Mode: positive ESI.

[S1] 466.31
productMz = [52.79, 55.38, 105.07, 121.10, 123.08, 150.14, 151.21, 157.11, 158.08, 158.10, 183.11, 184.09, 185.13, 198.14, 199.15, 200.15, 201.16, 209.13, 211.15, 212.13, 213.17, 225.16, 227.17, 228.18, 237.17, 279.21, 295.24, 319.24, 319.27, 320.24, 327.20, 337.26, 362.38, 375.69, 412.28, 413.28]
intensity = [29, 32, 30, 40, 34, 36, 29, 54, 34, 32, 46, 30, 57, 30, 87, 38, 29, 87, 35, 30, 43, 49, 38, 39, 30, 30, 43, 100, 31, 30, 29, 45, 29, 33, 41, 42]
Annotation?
Tentative composition C26H44NO6+. This scan alone may not settle the call. tR 314 s.

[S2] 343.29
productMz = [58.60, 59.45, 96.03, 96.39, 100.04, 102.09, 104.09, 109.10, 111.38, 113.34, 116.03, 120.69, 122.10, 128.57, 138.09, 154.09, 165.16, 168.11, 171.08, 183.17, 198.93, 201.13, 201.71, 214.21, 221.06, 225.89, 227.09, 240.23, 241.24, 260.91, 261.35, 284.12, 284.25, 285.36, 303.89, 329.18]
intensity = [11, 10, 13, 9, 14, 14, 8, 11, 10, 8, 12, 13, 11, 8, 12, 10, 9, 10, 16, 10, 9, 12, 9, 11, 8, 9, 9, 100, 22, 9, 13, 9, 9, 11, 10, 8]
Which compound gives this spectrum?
Tentative composition C19H39N2O3+. This scan alone may not settle the call. tR 331 s.

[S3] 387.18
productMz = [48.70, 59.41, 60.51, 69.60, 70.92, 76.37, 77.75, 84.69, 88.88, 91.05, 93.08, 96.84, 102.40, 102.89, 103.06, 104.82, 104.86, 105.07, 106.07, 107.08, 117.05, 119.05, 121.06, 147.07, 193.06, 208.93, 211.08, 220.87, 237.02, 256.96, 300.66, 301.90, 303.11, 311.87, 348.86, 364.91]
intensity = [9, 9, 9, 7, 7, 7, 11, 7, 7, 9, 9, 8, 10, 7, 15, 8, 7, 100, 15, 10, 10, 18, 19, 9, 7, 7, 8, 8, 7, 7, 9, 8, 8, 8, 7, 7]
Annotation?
Tentative composition C22H27O6+. This scan alone may not settle the call. tR 349 s.
Structure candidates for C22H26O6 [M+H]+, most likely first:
Cc1ccc(C2OC3COC(c4ccc(C)cc4)OC3C(C(O)CO)O2)cc1 (0.27)
Cc1ccc(C2OC3COC(c4ccccc4C)OC3C(C(O)CO)O2)cc1 (0.05)
Cc1cccc(C2OC3COC(c4cccc(C)c4)OC3C(C(O)CO)O2)c1 (0.05)
other (0.63)

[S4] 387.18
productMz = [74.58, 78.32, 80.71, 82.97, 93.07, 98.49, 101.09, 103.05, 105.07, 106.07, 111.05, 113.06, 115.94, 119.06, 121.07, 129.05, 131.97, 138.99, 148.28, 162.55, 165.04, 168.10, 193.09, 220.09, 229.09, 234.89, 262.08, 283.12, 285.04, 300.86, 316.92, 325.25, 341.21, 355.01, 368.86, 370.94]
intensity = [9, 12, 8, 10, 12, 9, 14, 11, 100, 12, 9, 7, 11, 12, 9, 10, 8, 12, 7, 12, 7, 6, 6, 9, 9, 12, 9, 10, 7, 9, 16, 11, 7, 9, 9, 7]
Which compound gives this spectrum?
Tentative composition C22H27O6+. This scan alone may not settle the call. tR 350 s.

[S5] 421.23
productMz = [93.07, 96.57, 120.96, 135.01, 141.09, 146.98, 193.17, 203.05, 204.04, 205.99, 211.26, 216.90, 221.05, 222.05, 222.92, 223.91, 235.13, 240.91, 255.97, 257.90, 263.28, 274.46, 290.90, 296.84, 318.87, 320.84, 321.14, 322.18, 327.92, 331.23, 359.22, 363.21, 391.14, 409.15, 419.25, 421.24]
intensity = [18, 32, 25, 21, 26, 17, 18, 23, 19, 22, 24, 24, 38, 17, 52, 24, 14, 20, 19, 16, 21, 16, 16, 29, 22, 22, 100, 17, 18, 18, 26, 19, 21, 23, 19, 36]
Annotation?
Tentative composition C18H39NaO7P+. This scan alone may not settle the call. tR 417 s.

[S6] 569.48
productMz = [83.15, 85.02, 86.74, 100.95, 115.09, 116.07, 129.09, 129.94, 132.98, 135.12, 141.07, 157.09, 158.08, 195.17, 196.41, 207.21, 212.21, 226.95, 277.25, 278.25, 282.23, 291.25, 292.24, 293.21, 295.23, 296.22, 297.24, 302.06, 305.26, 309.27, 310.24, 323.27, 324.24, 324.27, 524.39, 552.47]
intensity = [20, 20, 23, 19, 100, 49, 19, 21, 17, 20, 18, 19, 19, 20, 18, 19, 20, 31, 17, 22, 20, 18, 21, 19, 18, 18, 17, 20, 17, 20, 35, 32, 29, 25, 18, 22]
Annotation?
Tentative composition C33H65N2O5+. The call may need more than this one scan. tR 452 s.
Structure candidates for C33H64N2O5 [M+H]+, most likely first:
5-amino-2-(8-dodecanoyloxyhexadecanoylamino)pentanoic acid, CCCCCCCCCCCC(=O)OC(CCCCCCCC)CCCCCCC(=O)NC(CCCN)C(=O)O (0.11)
CCCCCCCCCCCCCC(CC(=O)NC(CCCN)C(=O)O)OC(=O)CCCCCCCCCCC (in silico) (0.03)
other (0.86)

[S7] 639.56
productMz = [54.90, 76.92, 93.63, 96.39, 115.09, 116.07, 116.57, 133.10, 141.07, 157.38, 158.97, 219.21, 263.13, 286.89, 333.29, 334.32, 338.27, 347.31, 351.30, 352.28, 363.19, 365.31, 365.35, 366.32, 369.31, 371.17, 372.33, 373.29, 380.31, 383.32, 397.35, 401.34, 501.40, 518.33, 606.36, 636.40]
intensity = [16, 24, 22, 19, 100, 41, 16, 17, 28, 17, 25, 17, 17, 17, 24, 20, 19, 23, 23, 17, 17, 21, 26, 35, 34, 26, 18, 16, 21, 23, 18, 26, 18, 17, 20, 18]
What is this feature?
Tentative composition C38H75N2O5+. The call may need more than this one scan. tR 513 s.

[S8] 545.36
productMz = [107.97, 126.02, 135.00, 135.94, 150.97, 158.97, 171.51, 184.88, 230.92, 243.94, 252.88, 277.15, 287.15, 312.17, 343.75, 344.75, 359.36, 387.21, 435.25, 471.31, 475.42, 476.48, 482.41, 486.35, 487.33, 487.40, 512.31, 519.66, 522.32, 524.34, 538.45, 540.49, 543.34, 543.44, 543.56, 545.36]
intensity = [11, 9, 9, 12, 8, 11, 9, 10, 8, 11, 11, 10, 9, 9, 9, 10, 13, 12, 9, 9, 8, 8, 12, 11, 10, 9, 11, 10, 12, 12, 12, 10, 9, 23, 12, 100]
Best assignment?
Tentative composition C28H53N2O6S+. The call may need more than this one scan. tR 531 s.

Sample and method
Source given for the study: Actinomyces
Mass spectrometer: maXis
Study: ICBG Stuffs Upload
MassIVE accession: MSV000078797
